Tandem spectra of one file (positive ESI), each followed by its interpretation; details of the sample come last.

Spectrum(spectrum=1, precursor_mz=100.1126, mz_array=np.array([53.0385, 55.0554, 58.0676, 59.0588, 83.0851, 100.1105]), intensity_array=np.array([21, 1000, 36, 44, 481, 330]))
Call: Composition C6H14N+; not identified further. This scan alone may not settle the call. It comes off at 10 s.

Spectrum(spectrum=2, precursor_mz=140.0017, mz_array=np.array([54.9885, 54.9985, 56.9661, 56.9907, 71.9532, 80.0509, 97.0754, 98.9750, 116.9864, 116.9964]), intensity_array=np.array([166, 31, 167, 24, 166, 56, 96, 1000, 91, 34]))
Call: Likely inorganic or metal-containing ion. It comes off at 11 s.

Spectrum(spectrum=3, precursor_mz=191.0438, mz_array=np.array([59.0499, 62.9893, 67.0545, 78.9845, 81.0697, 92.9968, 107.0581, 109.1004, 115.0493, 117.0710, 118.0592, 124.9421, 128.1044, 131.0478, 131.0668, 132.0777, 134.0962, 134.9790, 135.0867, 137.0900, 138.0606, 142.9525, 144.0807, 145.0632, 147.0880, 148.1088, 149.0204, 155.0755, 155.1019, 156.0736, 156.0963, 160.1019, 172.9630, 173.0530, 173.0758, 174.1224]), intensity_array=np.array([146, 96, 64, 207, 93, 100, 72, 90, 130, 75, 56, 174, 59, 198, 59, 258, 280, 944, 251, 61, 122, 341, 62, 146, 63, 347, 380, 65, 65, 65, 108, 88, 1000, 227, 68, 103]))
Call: By mass alone: 115.0493 C4H7N2O2+, 67.0545 C5H7+, 59.0499 C3H7O+. It comes off at 21 s.

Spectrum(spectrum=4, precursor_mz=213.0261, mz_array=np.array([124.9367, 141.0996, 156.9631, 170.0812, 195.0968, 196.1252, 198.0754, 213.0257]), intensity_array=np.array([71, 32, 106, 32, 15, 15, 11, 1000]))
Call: Likely inorganic or metal-containing ion. It comes off at 23 s.

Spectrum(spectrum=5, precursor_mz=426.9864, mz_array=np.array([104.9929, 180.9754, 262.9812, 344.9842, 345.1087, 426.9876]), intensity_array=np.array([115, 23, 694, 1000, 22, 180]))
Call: Likely inorganic or metal-containing ion. It comes off at 26 s.

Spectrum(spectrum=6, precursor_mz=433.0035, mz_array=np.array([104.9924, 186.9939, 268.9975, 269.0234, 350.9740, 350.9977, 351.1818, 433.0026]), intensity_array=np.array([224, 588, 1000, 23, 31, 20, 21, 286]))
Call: Likely salt cluster ion: C10H15O10Na6+. It comes off at 27 s.

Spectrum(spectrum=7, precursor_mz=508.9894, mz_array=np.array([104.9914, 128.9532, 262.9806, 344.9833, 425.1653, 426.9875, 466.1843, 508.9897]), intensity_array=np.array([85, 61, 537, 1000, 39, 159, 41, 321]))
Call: Likely inorganic or metal-containing ion. It comes off at 27 s.

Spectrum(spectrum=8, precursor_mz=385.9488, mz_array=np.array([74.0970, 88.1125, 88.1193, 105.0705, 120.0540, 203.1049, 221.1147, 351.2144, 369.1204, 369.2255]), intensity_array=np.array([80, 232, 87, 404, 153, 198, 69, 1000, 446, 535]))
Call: By mass alone: 105.0705 C8H9+, 88.1125 C5H14N+, 74.0970 C4H12N+. It comes off at 34 s.

Spectrum(spectrum=9, precursor_mz=249.1846, mz_array=np.array([69.0377, 69.0697, 81.0695, 95.0853, 105.0715, 109.0993, 119.0496, 119.0825, 121.1010, 123.0804, 123.1188, 128.0675, 131.0858, 133.1023, 145.0991, 147.1150, 156.0933, 157.1022, 161.0943, 161.1053, 161.1313, 163.1459, 173.1335, 175.1121, 175.1466, 177.1590, 185.1345, 189.0042, 189.1241, 189.1632, 191.1441, 193.1189, 203.1803, 213.1657, 231.1740, 249.1841]), intensity_array=np.array([14, 18, 8, 21, 18, 63, 14, 71, 94, 10, 38, 20, 40, 132, 31, 26, 22, 33, 49, 22, 33, 33, 85, 101, 80, 81, 24, 18, 36, 223, 88, 120, 62, 101, 357, 1000]), ann=["", "C5H9+", "", "C7H11+", "", "", "", "", "C9H13+", "", "", "", "C10H11+", "", "", "", "", "", "C11H13O+ (loss of C5H12O)", "", "C12H17+ (loss of C4H8O2)", "", "", "C12H15O+ (loss of C4H10O)", "C13H19+ (loss of C3H6O2)", "", "", "", "", "C14H21+ (loss of C2H4O2)", "", "", "C15H23+ (loss of CH2O2)", "", "C16H23O+ (loss of H2O)", "C16H25O2+ (precursor)"])
Call: Ion C16H25O2+, likely [M+H]+ of C16H24O2; structure open. This scan alone may not settle the call. It comes off at 38 s.

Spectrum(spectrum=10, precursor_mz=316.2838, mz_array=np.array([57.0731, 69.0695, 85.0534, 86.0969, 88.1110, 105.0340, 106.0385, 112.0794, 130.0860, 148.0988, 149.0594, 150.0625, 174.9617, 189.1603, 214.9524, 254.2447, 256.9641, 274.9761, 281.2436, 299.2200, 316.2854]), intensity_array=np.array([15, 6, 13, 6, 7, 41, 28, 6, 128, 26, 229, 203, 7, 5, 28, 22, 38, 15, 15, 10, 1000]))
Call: Best ion formula, uncertain: C18H38NO3+. It comes off at 43 s.

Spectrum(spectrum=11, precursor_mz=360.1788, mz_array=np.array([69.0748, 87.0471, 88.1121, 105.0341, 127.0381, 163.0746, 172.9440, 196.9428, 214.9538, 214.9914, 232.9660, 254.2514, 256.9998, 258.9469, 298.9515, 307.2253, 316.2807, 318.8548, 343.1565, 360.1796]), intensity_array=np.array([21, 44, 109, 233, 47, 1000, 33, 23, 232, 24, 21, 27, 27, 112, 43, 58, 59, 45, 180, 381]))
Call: Formula candidates: C20H26NO5+ (39% of fragment height). By mass alone: 88.1121 C5H14N+. It comes off at 44 s.

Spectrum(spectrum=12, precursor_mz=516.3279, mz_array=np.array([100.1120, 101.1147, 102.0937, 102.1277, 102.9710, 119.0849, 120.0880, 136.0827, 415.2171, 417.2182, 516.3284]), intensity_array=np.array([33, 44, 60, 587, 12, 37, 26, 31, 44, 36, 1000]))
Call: Formula candidates: C25H46N3O8+ (65% of fragment height). By mass alone: 119.0849 C9H11+, 102.1277 C6H16N+, 100.1120 C6H14N+. It comes off at 45 s.

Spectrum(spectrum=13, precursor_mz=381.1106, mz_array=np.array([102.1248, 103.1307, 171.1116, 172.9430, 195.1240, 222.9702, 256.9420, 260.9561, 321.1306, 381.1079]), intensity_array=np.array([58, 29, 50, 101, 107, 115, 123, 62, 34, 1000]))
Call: Best ion formula, uncertain: C20H22KO5+. This ion alone may not settle the call. It comes off at 57 s.

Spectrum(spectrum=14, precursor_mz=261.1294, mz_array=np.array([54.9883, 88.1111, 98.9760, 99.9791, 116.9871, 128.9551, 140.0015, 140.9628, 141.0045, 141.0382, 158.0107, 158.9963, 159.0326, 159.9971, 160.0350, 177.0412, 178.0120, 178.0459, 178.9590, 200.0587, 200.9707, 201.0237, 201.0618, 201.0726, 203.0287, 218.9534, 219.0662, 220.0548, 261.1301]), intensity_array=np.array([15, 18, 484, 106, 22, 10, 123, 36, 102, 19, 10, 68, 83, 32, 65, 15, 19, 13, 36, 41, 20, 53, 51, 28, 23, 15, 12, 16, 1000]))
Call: Likely calcium adduct ion: CaC10H25N2OS+. It comes off at 76 s.

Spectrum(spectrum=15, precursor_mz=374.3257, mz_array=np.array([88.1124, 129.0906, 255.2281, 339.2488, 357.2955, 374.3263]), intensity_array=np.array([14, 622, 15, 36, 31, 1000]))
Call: Formula candidates: C21H44NO4+ (44% of fragment height). It comes off at 91 s.

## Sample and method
Sample: run type: standard; material: lipid standards
Study: Metabolomics Workbench ST000686 - GNPS - Lipodomics and Gestational bisphenol A (BPA) exposure
